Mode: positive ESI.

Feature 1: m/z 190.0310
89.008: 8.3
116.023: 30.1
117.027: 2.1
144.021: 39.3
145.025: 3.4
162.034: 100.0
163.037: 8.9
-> Likely calcium adduct ion: CaC6H13NOCl+. RT 1.5 min.

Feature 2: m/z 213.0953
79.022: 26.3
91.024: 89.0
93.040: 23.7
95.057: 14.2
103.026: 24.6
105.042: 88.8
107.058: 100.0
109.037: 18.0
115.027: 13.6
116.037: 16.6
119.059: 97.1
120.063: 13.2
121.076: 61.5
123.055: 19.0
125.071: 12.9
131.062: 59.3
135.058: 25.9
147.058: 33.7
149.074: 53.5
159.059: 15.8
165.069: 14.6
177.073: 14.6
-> Precursor loses 2 H2O to 177.073. RT 2.3 min.

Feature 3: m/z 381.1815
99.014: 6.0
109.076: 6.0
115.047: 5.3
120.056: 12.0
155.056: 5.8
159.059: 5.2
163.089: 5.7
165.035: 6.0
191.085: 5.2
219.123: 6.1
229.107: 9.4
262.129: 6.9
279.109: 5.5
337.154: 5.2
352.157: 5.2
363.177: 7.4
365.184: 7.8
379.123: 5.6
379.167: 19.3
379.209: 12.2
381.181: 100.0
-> Ion formula probably C22H25N2O4+. RT 3.0 min.

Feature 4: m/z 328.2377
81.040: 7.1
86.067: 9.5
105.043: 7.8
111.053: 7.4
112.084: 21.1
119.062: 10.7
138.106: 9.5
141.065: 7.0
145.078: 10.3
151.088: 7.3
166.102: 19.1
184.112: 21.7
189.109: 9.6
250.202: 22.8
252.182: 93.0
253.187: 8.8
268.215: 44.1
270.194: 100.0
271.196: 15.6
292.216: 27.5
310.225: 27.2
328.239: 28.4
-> Precursor loses 2 H2O to 292.216, C2H4O2 to 268.215. RT 3.2 min.

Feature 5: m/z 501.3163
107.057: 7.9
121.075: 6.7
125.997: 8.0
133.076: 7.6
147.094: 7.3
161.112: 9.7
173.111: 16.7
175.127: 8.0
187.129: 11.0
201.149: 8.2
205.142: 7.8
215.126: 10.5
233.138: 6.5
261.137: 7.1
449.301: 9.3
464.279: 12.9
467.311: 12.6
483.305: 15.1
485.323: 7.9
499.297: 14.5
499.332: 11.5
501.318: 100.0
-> Precursor loses H2O to 483.305. Small ions: 133.076 C8H9N2+. RT 3.9 min.

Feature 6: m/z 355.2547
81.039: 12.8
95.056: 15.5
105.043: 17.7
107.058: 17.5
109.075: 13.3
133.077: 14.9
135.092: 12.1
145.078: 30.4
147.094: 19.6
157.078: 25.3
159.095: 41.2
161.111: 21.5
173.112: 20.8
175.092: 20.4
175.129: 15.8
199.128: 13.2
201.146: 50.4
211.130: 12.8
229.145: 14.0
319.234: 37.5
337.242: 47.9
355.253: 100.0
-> Precursor loses H2O to 337.242, 2 H2O to 319.234. Small ions: 135.092 C8H11N2+. RT 4.2 min.

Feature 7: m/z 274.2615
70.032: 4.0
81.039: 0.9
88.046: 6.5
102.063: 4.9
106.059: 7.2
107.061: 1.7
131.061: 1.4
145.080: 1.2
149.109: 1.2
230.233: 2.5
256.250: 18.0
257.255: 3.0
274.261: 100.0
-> Precursor loses H2O to 256.250. RT 4.2 min.

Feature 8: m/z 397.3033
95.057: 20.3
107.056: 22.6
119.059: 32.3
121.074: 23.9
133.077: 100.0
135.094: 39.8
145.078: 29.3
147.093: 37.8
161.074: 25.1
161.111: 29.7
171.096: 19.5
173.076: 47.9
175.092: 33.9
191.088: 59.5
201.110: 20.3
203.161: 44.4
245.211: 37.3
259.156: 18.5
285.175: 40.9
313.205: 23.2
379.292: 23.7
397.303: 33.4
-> Precursor loses H2O to 379.292. RT 4.2 min.

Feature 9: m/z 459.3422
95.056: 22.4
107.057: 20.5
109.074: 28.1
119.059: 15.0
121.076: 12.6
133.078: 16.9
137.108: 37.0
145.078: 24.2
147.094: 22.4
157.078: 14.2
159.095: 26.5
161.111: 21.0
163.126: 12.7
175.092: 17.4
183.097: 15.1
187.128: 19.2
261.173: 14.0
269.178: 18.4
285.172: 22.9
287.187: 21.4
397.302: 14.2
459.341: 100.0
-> Small ions: 121.076 C7H9N2+. RT 4.2 min.

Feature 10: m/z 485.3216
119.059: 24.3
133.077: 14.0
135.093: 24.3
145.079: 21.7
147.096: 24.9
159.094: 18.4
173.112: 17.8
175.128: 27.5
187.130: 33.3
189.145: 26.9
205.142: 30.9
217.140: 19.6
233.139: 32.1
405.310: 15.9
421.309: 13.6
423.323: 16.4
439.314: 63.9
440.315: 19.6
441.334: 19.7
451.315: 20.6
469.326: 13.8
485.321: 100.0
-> Unknown. RT 4.6 min.

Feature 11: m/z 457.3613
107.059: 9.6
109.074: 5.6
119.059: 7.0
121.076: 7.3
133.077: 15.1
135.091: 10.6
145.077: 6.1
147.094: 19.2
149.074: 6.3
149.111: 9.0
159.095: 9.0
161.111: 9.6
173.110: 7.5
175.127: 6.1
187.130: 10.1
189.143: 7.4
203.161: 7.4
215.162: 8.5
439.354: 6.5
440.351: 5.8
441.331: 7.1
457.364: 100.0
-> Small ions: 121.076 C7H9N2+. RT 5.3 min.

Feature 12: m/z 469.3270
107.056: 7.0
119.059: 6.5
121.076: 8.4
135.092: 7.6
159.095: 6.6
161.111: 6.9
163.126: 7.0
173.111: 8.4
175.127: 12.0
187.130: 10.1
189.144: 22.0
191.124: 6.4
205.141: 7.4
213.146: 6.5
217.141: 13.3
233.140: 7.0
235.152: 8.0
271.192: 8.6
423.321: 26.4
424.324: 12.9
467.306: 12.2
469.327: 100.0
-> Precursor loses CH2O2 to 423.321. Small ions: 121.076 C7H9N2+. RT 5.4 min.

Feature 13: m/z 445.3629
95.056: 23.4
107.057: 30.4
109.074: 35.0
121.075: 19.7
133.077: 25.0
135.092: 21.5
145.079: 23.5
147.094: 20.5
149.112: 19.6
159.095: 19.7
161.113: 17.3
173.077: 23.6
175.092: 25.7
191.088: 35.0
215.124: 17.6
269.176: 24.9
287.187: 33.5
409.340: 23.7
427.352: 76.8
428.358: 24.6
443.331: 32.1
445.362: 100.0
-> Precursor loses H2O to 427.352, 2 H2O to 409.340. Small ions: 135.092 C8H11N2+. RT 5.5 min.

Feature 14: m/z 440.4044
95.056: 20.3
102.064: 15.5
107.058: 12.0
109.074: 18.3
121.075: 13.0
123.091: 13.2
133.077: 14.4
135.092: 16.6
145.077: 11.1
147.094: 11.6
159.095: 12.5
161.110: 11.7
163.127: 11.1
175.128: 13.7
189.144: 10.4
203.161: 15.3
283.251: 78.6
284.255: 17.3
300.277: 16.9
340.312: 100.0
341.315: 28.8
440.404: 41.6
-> Small ions: 135.092 C8H11N2+, 123.091 C7H11N2+. RT 5.6 min.

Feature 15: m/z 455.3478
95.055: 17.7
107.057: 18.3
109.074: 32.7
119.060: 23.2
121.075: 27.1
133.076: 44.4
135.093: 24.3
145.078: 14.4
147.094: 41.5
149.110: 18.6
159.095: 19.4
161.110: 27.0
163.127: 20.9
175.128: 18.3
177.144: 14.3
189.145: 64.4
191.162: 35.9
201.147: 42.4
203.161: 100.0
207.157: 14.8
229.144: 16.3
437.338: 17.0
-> Small ions: 133.076 C8H9N2+, 119.060 C7H7N2+. RT 5.8 min.

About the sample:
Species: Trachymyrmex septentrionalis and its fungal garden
Mass spectrometer: impact HD
Extract: dichloromethane:methanol 2:1
Material: fungus garden
Latitude and longitude as deposited: 39.75 N, 74.58 W
Chamber: top
Project: Trachymyrmex septentrionalis fungus gardens - NJ2017-NC2019
Repository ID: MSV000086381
